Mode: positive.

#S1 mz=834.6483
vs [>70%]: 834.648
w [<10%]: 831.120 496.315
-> Best ion formula, uncertain: C47H89NNaO9+. Another ion of the same compound would help confirm this. RT = 672 s

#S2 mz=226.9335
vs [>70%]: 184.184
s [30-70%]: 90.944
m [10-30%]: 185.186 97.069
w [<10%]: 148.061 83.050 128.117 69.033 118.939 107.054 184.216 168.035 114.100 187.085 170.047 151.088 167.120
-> Reads as inorganic or metal-containing ion. This scan alone may not settle the call. RT = 731 s

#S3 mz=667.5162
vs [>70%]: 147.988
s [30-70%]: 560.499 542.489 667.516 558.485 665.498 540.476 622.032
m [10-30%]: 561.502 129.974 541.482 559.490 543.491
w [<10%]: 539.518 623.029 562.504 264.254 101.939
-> Ranked ion formulas (unconfirmed): C36H73N2NaO5P+, score 0.29. RT = 735 s

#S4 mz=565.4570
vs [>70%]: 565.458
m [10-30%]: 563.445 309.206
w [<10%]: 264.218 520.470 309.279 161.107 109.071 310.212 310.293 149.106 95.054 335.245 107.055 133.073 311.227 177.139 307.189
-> Small ions: 161.107 C10H13N2+. RT = 672 s

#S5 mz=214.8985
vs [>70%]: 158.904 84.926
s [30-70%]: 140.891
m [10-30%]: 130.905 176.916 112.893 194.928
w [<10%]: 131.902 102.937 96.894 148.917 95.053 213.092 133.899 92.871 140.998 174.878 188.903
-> Reads as inorganic or metal-containing ion. RT = 740 s

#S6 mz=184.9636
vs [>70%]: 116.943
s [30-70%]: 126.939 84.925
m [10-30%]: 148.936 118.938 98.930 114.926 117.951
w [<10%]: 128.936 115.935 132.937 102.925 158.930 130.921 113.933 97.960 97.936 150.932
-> Reads as inorganic or metal-containing ion. RT = 738 s

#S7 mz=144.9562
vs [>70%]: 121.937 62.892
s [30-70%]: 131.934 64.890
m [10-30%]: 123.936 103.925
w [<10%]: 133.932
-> Reads as inorganic or metal-containing ion. RT = 732 s

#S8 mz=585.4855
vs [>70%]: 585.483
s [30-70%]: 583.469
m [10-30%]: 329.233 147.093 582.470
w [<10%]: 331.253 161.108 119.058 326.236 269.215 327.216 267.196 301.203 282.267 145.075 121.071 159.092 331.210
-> Small ions: 161.108 C10H13N2+, 145.075 C9H9N2+. RT = 678 s

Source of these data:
Sample origin: Sarcophyton glaucum
MS platform: maXis
Preparation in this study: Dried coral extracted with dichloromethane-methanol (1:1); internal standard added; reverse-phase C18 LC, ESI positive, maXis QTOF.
Sample: latitude and longitude as deposited: 7.27 N, 134.53 E; material: soft coral tissue, dried; genotype: clade F; extract: dichloromethane-methanol (1:1); method: C18 reverse phase, ESI positive, maXis
Dataset: Sarcophyton coral samples from Palau
Accession: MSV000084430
